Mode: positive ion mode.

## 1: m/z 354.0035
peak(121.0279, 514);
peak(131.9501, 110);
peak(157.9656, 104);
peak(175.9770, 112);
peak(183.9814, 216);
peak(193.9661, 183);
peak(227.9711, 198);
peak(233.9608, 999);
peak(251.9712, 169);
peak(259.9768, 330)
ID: Reads as inorganic or metal-containing ion. tR 3.3 min.

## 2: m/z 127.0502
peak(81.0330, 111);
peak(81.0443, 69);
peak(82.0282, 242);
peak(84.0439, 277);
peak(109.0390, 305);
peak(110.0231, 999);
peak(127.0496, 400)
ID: Likely Thymine, Cc1cnc(O)nc1O (C5H6N2O2, [M+H]+). tR 3.3 min.
Chance of each structure for C5H6N2O2 [M+H]+: Thymine, Cc1cnc(O)nc1O 0.74 | something else 0.26
Annotated peaks: 81.0443 C4H5N2+ (loss of CH2O2) | 82.0282 C4H4NO+ (loss of CH3NO) | 84.0439 C4H6NO+ (loss of HNCO) | 109.0390 C5H5N2O+ (loss of H2O) | 110.0231 C5H4NO2+ (loss of NH3) | 127.0496 C5H7N2O2+ (precursor)

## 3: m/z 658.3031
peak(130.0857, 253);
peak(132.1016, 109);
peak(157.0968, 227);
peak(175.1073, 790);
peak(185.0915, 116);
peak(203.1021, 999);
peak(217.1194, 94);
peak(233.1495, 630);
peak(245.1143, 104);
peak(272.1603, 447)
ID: By mass alone: 157.0968 C7H13N2O2+, 132.1016 C6H14NO2+, 130.0857 C6H12NO2+. tR 3.4 min.

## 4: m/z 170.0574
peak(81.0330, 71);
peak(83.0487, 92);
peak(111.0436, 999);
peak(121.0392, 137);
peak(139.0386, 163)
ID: By mass alone: 139.0386 C7H7O3+, 111.0436 C6H7O2+, 81.0330 C5H5O+. Formula candidates: C4H13NO4P+ (58% of fragment height). tR 3.4 min.

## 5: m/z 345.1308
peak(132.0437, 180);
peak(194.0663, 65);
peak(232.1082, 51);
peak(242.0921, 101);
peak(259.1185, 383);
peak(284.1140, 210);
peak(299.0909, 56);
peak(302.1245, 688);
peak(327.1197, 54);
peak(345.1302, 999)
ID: Reads as calcium adduct ion (CaC11H26N2O6Na+). tR 3.5 min.

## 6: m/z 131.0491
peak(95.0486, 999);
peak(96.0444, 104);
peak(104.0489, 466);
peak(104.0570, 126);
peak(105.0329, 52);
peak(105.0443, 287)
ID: The ion is C9H7O+. This scan alone may not settle the call. tR 3.6 min.

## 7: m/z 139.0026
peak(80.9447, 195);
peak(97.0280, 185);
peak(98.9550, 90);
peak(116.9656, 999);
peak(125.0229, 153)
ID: Reads as inorganic or metal-containing ion. tR 3.6 min.

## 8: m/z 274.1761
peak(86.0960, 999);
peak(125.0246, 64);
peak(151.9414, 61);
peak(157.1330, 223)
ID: Likely formula C12H23N3O4 ([M+H]+, ion C12H24N3O4+). tR 3.6 min.
Chance of each structure for C12H23N3O4 [M+H]+: Ala-Leu-Ala, CC(C)CC(NC(=O)C(C)N)C(=O)NC(C)C(=O)O 0.37 | Leu-Ala-Ala, CC(C)CC(N)C(=O)NC(C)C(=O)NC(C)C(=O)O 0.18 | Ala-Ile-Ala, CCC(C)C(NC(=O)C(C)N)C(=O)NC(C)C(=O)O 0.10 | Ile-Ala-Ala, CCC(C)C(N)C(=O)NC(C)C(=O)NC(C)C(=O)O 0.06 | something else 0.29
Annotated peaks: 86.0960 C5H12N+ (loss of C7H12N2O4) | 157.1330 C8H17N2O+ (loss of C4H7NO3)

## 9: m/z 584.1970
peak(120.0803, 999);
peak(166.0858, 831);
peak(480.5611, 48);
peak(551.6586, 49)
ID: By mass alone: 166.0858 C9H12NO2+, 120.0803 C8H10N+. tR 3.6 min.

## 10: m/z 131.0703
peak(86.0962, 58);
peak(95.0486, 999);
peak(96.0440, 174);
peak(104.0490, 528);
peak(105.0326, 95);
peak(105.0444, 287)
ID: Likely formula C6H10O3 ([M+H]+, ion C6H11O3+). tR 3.8 min.
Annotated peaks: 95.0486 C6H7O+ (loss of 2 H2O)

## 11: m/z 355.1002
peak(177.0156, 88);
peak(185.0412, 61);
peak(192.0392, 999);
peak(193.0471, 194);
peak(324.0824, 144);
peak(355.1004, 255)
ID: Tentatively Leonuriside A, COc1cc(O)cc(OC)c1OC1OC(CO)C(O)C(O)C1O or a related isomer (C14H20O9, [M+Na]+). Likely class: Organooxygen compounds. tR 3.9 min.
Chance of each structure for C14H20O9 [M+Na]+: Leonuriside A, COc1cc(O)cc(OC)c1OC1OC(CO)C(O)C(O)C1O 0.32 | Koaburaside, COc1cc(OC2OC(CO)C(O)C(O)C2O)cc(OC)c1O 0.16 | something else 0.52
Annotated peaks: 177.0156 C7H6NaO4+ (loss of C7H14O5) | 185.0412 C6H10NaO5+ (loss of C8H10O4) | 192.0392 C8H9NaO4+• | 193.0471 C8H10NaO4+ (loss of C6H10O5) | 355.1004 C14H20NaO9+ (precursor)

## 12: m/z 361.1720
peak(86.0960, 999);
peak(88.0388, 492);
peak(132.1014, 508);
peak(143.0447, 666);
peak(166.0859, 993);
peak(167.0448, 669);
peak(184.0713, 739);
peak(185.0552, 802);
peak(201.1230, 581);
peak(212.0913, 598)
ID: By mass alone: 166.0859 C9H12NO2+, 143.0447 C5H7N2O3+, 132.1014 C6H14NO2+, 88.0388 C3H6NO2+, 86.0960 C5H12N+. tR 3.9 min.

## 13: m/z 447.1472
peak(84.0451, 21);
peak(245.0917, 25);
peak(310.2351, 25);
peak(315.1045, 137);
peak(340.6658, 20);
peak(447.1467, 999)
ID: Best ion formula, uncertain: C17H28NaO12+. tR 4.0 min.
Annotated peaks: 315.1045 C12H20NaO8+ (loss of C5H8O4) | 447.1467 C17H28NaO12+ (precursor)

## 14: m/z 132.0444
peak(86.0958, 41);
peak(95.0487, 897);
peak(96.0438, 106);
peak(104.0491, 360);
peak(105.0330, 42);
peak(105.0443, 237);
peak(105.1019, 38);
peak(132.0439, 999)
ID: Likely formula C8H5NO ([M+H]+, ion C8H6NO+). tR 4.2 min.

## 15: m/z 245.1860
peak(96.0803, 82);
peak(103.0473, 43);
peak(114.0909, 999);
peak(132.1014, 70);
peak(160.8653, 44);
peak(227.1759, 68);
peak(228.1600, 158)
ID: Likely N-(6-aminohexanoyl)-6-aminohexanoic acid, NCCCCCC(=O)NCCCCCC(=O)O (C12H24N2O3, [M+H]+). tR 4.2 min.
Chance of each structure for C12H24N2O3 [M+H]+: N-(6-aminohexanoyl)-6-aminohexanoic acid, NCCCCCC(=O)NCCCCCC(=O)O 0.73 | something else 0.27
Annotated peaks: 96.0803 C6H10N+ (loss of C6H15NO3) | 114.0909 C6H12NO+ from *C(=O)CCCCCN | 132.1014 C6H14NO2+ from *NCCCCCC(=O)O

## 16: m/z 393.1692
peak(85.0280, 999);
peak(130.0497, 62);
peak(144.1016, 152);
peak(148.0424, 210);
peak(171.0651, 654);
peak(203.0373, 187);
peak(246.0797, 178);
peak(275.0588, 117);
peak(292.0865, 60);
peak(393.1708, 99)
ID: Likely formula C16H28N2O7S ([M+H]+, ion C16H29N2O7S+). Likely class: Carboxylic acids and derivatives. tR 4.2 min.
Chance of each structure for C16H28N2O7S [M+H]+: CC(=O)NC(CSC(C)CC(=O)OC(CC(=O)[O-])C[N+](C)(C)C)C(=O)O (in silico) 0.15 | CC(=O)NC(CSCC(C)C(=O)OC(CC(=O)[O-])C[N+](C)(C)C)C(=O)O (in silico) 0.04 | something else 0.81
Annotated peaks: 85.0280 C4H5O2+ | 130.0497 C5H8NO3+ | 144.1016 C7H14NO2+ | 148.0424 C5H10NO2S+ | 171.0651 C8H11O4+ | 203.0373 C8H11O4S+ (loss of C8H18N2O3) | 393.1708 C16H29N2O7S+ (precursor)

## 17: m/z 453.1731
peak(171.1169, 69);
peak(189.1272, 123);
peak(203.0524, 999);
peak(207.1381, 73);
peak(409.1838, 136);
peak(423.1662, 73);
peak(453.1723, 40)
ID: Likely formula C20H30O10 ([M+Na]+, ion C20H30NaO10+). tR 4.3 min.
Annotated peaks: 171.1169 C13H15+ | 189.1272 C13H17O+ | 203.0524 C6H12NaO6+ | 207.1381 C13H19O2+ | 453.1723 C20H30NaO10+ (precursor)

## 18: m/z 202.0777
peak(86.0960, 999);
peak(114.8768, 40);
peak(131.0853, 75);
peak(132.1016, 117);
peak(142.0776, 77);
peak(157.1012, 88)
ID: Not annotated. tR 4.3 min.

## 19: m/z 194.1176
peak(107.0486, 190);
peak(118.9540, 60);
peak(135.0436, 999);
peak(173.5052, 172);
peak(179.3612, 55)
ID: The ion is C11H16NO2+. tR 4.4 min.
Annotated peaks: 107.0486 C7H7O+ (loss of C4H9NO) | 135.0436 C8H7O2+ (loss of C3H9N)

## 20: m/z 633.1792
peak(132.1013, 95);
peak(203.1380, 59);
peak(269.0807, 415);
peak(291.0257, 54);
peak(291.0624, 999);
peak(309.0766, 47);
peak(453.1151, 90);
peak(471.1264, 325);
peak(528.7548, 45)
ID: Likely formula C28H34O15 ([M+Na]+, ion C28H34NaO15+). tR 4.4 min.
Annotated peaks: 269.0807 C16H13O4+ | 291.0257 C15H8NaO5+ | 291.0624 C16H12NaO4+ | 453.1151 C22H22NaO9+ (loss of C6H12O6) | 471.1264 C24H23O10+ (loss of C4H11NaO5)

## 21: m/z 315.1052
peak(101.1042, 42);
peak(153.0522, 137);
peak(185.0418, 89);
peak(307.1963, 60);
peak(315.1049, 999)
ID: Likely formula C12H20O8 ([M+Na]+, ion C12H20NaO8+). tR 4.5 min.
Chance of each structure for C12H20O8 [M+Na]+: CC(C)(C)C(=O)C(=O)OC1OC(CO)C(O)C(O)C1O (in silico) 0.09 | CC1(C)COC(=O)C1OC1OC(CO)C(O)C(O)C1O 0.07 | CC(C)CC(=O)C(=O)OC1OC(CO)C(O)C(O)C1O (in silico) 0.03 | something else 0.81
Annotated peaks: 153.0522 C6H10NaO3+ (loss of C6H10O5) | 185.0418 C6H10NaO5+ (loss of C6H10O3) | 315.1049 C12H20NaO8+ (precursor)

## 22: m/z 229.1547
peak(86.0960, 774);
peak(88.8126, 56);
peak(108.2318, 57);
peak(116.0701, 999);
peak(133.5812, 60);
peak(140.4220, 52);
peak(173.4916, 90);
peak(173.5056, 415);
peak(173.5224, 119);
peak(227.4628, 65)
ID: Likely formula C11H20N2O3 ([M+H]+, ion C11H21N2O3+). tR 4.6 min.
Chance of each structure for C11H20N2O3 [M+H]+: H-Ile-Pro-OH, CCC(C)C(N)C(=O)N1CCCC1C(=O)O 0.19 | Leucylproline, CC(C)CC(N)C(=O)N1CCCC1C(=O)O 0.17 | something else 0.64
Annotated peaks: 86.0960 C5H12N+ (loss of C6H9NO3) | 116.0701 C5H10NO2+ (loss of C6H11NO)

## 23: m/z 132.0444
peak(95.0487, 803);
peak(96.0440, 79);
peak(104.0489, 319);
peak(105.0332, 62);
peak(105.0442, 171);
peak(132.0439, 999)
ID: Likely formula C8H5NO ([M+H]+, ion C8H6NO+). tR 4.7 min.

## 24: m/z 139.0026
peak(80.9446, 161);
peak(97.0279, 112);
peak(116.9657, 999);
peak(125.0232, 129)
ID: Reads as inorganic or metal-containing ion. tR 4.7 min.

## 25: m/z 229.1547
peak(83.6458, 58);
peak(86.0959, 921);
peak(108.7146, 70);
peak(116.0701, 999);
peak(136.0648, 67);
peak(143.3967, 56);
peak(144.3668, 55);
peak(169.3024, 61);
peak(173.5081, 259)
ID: Likely formula C11H20N2O3 ([M+H]+, ion C11H21N2O3+). Likely class: Carboxylic acids and derivatives. tR 4.7 min.
Chance of each structure for C11H20N2O3 [M+H]+: H-Ile-Pro-OH, CCC(C)C(N)C(=O)N1CCCC1C(=O)O 0.37 | Leucylproline, CC(C)CC(N)C(=O)N1CCCC1C(=O)O 0.13 | something else 0.50
Annotated peaks: 86.0959 C5H12N+ (loss of C6H9NO3) | 116.0701 C5H10NO2+ (loss of C6H11NO)

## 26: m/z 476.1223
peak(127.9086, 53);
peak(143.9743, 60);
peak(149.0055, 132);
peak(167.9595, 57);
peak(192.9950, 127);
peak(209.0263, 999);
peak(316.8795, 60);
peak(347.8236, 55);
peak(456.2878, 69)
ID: Formula candidates: C19H26NO11S+ (69% of fragment height). Assuming C19H26NO11S+: assigned ions: 209.0263 C10H9O3S+, 192.9950 C9H5O3S+, 167.9595 C2H2NO6S+, 149.0055 C8H5OS+. tR 4.8 min.

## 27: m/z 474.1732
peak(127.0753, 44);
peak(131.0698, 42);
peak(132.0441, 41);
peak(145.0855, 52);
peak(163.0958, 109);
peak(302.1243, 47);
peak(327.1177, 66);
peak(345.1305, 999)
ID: Tentatively Folinic acid, Nc1nc(=O)c2c([nH]1)NCC(CNc1ccc(C(=O)NC(CCC(=O)O)C(=O)O)cc1)N2C=O or a related isomer (C20H23N7O7, [M+H]+). This scan alone may not settle the call. tR 5.0 min.
Chance of each structure for C20H23N7O7 [M+H]+: Folinic acid, Nc1nc(=O)c2c([nH]1)NCC(CNc1ccc(C(=O)NC(CCC(=O)O)C(=O)O)cc1)N2C=O 0.42 | CN1C(=O)c2nc(N)nc(=O)n2CC1CNc1ccc(C(=O)NC(CCC(=O)O)C(=O)O)cc1 0.11 | 10-Formyltetrahydrofolate, Nc1nc2c(c(=O)[nH]1)NC(CN(C=O)c1ccc(C(=O)NC(CCC(=O)O)C(=O)O)cc1)CN2 0.04 | Nc1nc(O)c2c(n1)NC(CNc1ccc(C(=O)NC(CCC(=O)O)C(=O)O)cc1)CN2C=O 0.03 | something else 0.40
Annotated peaks: 127.0753 C7H11O2+ | 131.0698 C6H11O3+ | 132.0441 C8H6NO+ | 145.0855 C7H13O3+ | 163.0958 C7H15O4+ | 302.1243 C14H16N5O3+ (loss of C6H8N2O4) | 327.1177 C14H19N2O7+ (loss of C6H5N5) | 345.1305 C17H19N3O5+•

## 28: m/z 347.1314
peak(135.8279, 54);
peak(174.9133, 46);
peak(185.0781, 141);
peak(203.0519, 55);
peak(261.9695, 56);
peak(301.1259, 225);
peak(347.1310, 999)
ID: Likely formula C13H24O9 ([M+Na]+, ion C13H24NaO9+). tR 5.1 min.

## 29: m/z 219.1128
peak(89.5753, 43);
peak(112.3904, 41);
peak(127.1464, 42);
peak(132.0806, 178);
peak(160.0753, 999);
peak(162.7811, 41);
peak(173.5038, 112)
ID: Likely formula C12H14N2O2 ([M+H]+, ion C12H15N2O2+). tR 5.2 min.
Chance of each structure for C12H14N2O2 [M+H]+: N-Acetylserotonin, CC(=O)NCCc1c[nH]c2ccc(O)cc12 0.34 | something else 0.66
Annotated peaks: 132.0806 C9H10N+ (loss of C3H5NO2) | 160.0753 C10H10NO+ (loss of C2H5NO)

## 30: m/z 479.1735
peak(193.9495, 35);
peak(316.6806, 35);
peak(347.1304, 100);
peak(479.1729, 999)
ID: Best ion formula, uncertain: C18H32NaO13+. tR 5.2 min.
Annotated peaks: 347.1304 C13H24NaO9+ (loss of C5H8O4) | 479.1729 C18H32NaO13+ (precursor)

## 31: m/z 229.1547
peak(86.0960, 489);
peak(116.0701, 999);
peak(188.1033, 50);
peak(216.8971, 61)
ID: Tentatively H-Ile-Pro-OH, CCC(C)C(N)C(=O)N1CCCC1C(=O)O or a related isomer (C11H20N2O3, [M+H]+). Likely class: Carboxylic acids and derivatives. tR 5.3 min.
Chance of each structure for C11H20N2O3 [M+H]+: H-Ile-Pro-OH, CCC(C)C(N)C(=O)N1CCCC1C(=O)O 0.28 | Leucylproline, CC(C)CC(N)C(=O)N1CCCC1C(=O)O 0.11 | something else 0.61
Annotated peaks: 86.0960 C5H12N+ (loss of C6H9NO3) | 116.0701 C5H10NO2+ (loss of C6H11NO)

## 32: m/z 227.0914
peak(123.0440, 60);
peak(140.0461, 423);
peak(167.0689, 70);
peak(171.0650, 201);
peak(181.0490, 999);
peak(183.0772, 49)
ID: Tentatively COc1cc(C(=O)CCO)cc(OC)c1O or a related isomer (C11H14O5, [M+H]+). tR 5.4 min.
Chance of each structure for C11H14O5 [M+H]+: COc1cc(C(=O)CCO)cc(OC)c1O 0.30 | 3-hydroxy-1-(3-hydroxy-4,5-dimethoxyphenyl)propan-1-one, COc1cc(C(=O)CCO)cc(O)c1OC 0.04 | something else 0.66
Annotated peaks: 123.0440 C7H7O2+ (loss of C4H8O3) | 140.0461 C7H8O3+• | 167.0689 C9H11O3+ (loss of C2H4O2) | 171.0650 C8H11O4+ (loss of C3H4O) | 181.0490 C9H9O4+ (loss of C2H6O)

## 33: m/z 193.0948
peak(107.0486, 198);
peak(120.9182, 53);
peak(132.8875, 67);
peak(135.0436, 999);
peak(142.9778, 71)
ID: The ion is C8H14N2NaO2+. This ion alone may not settle the call. Much of the strong signal is not assigned to this ion. tR 5.5 min.

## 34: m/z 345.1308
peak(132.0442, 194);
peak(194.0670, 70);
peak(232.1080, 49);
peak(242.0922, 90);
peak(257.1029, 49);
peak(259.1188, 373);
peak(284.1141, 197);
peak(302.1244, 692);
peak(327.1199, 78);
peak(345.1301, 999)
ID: Reads as calcium adduct ion (CaC11H26N2O6Na+). tR 5.5 min.

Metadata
Organism: Sorghum bicolor
Instrument: Orbitrap Fusion
Sample: material: root; method: HSS T3 reversed-phase LC, positive ESI, Orbitrap Fusion; strain: accession PI56
Project: Sorghum Root Metabolomics
Accession: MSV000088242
